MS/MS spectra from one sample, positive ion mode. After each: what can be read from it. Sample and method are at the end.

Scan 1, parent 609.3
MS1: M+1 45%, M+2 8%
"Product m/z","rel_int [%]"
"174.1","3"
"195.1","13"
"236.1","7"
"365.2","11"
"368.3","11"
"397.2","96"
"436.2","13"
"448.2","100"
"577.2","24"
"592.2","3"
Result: Best ion formula, uncertain: C33H41N2O9+. This spectrum alone may not be enough to confirm it. Confidence 0.67. Observed at 356 s. Collision energy 35.
Structure candidates for C33H40N2O9 [M+H]+, most likely first: 0.51 Reserpine, COC(=O)C1C2CC3c4[nH]c5cc(OC)ccc5c4CCN3CC2CC(OC(=O)c2cc(OC)c(OC)c(OC)c2)C1OC; 0.06 Methoserpidine, COC(=O)C1C2CC3c4[nH]c5ccc(OC)cc5c4CCN3CC2CC(OC(=O)c2cc(OC)c(OC)c(OC)c2)C1OC; 0.43 other

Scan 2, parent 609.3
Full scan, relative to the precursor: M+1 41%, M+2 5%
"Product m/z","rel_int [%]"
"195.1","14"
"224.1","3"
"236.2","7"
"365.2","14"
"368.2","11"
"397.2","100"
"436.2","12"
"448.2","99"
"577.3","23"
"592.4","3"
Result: Best ion formula, uncertain: C33H41N2O9+. This spectrum alone may not be enough to confirm it. Observed at 370 s. Collision energy 35.

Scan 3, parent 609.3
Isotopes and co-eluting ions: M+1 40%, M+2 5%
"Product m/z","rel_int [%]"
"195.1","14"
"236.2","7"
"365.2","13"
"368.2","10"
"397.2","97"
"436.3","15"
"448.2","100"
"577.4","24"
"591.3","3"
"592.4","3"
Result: Best ion formula, uncertain: C33H41N2O9+. This spectrum alone may not be enough to confirm it. Confidence 0.67. Observed at 371 s. Collision energy 35.
Structure candidates for C33H40N2O9 [M+H]+, most likely first: 0.51 Reserpine, COC(=O)C1C2CC3c4[nH]c5cc(OC)ccc5c4CCN3CC2CC(OC(=O)c2cc(OC)c(OC)c(OC)c2)C1OC; 0.06 Methoserpidine, COC(=O)C1C2CC3c4[nH]c5ccc(OC)cc5c4CCN3CC2CC(OC(=O)c2cc(OC)c(OC)c(OC)c2)C1OC; 0.43 other

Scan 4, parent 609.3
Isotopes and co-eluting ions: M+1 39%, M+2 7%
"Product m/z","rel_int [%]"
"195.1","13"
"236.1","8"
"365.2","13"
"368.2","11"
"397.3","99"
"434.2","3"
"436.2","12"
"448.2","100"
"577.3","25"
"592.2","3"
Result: [M+H]+ of C33H40N2O9; best candidate, uncertain: Reserpine, COC(=O)C1C2CC3c4[nH]c5cc(OC)ccc5c4CCN3CC2CC(OC(=O)c2cc(OC)c(OC)c(OC)c2)C1OC. This spectrum alone may not be enough to confirm it. Confidence 0.53. Observed at 375 s. Collision energy 35.
Structure candidates for C33H40N2O9 [M+H]+, most likely first: 0.53 Reserpine, COC(=O)C1C2CC3c4[nH]c5cc(OC)ccc5c4CCN3CC2CC(OC(=O)c2cc(OC)c(OC)c(OC)c2)C1OC; 0.07 Methoserpidine, COC(=O)C1C2CC3c4[nH]c5ccc(OC)cc5c4CCN3CC2CC(OC(=O)c2cc(OC)c(OC)c(OC)c2)C1OC; 0.40 other

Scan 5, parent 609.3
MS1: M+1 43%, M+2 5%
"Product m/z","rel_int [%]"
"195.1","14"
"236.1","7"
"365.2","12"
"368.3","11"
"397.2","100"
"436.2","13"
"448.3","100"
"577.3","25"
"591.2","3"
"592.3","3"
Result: [M+H]+ of C33H40N2O9; best candidate, uncertain: Reserpine, COC(=O)C1C2CC3c4[nH]c5cc(OC)ccc5c4CCN3CC2CC(OC(=O)c2cc(OC)c(OC)c(OC)c2)C1OC. This spectrum alone may not be enough to confirm it. Confidence 0.51. Observed at 377 s. Collision energy 35.
Structure candidates for C33H40N2O9 [M+H]+, most likely first: 0.51 Reserpine, COC(=O)C1C2CC3c4[nH]c5cc(OC)ccc5c4CCN3CC2CC(OC(=O)c2cc(OC)c(OC)c(OC)c2)C1OC; 0.07 Methoserpidine, COC(=O)C1C2CC3c4[nH]c5ccc(OC)cc5c4CCN3CC2CC(OC(=O)c2cc(OC)c(OC)c(OC)c2)C1OC; 0.42 other

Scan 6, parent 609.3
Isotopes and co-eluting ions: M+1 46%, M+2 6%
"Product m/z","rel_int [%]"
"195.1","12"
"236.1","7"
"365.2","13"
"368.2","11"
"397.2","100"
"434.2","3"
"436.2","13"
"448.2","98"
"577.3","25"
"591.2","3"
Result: Best ion formula, uncertain: C33H41N2O9+. This spectrum alone may not be enough to confirm it. Confidence 0.68. Observed at 416 s. Collision energy 35.
Structure candidates for C33H40N2O9 [M+H]+, most likely first: 0.51 Reserpine, COC(=O)C1C2CC3c4[nH]c5cc(OC)ccc5c4CCN3CC2CC(OC(=O)c2cc(OC)c(OC)c(OC)c2)C1OC; 0.06 Methoserpidine, COC(=O)C1C2CC3c4[nH]c5ccc(OC)cc5c4CCN3CC2CC(OC(=O)c2cc(OC)c(OC)c(OC)c2)C1OC; 0.43 other

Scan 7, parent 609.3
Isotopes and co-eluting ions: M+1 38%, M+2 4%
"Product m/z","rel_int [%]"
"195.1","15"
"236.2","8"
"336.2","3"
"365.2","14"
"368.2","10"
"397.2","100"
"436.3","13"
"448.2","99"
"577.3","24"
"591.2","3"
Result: Best ion formula, uncertain: C33H41N2O9+. This spectrum alone may not be enough to confirm it. Confidence 0.68. Observed at 430 s. Collision energy 35.
Structure candidates for C33H40N2O9 [M+H]+, most likely first: 0.51 Reserpine, COC(=O)C1C2CC3c4[nH]c5cc(OC)ccc5c4CCN3CC2CC(OC(=O)c2cc(OC)c(OC)c(OC)c2)C1OC; 0.06 Methoserpidine, COC(=O)C1C2CC3c4[nH]c5ccc(OC)cc5c4CCN3CC2CC(OC(=O)c2cc(OC)c(OC)c(OC)c2)C1OC; 0.43 other

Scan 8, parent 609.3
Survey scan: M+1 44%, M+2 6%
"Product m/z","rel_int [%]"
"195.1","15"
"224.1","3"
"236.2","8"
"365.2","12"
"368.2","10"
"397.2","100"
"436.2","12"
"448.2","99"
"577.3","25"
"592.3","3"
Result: Best ion formula, uncertain: C33H41N2O9+. This spectrum alone may not be enough to confirm it. Confidence 0.70. Observed at 433 s. Collision energy 35.
Structure candidates for C33H40N2O9 [M+H]+, most likely first: 0.51 Reserpine, COC(=O)C1C2CC3c4[nH]c5cc(OC)ccc5c4CCN3CC2CC(OC(=O)c2cc(OC)c(OC)c(OC)c2)C1OC; 0.06 Methoserpidine, COC(=O)C1C2CC3c4[nH]c5ccc(OC)cc5c4CCN3CC2CC(OC(=O)c2cc(OC)c(OC)c(OC)c2)C1OC; 0.43 other

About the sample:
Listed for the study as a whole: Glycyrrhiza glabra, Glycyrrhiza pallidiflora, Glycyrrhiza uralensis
MS platform: LTQ-FT (Thermo Fisher Scientific)
Run details: tissue: leaf; organism: Glycyrrhiza uralensis; isolate: KDRI2022_SE34_GU0001
Dataset: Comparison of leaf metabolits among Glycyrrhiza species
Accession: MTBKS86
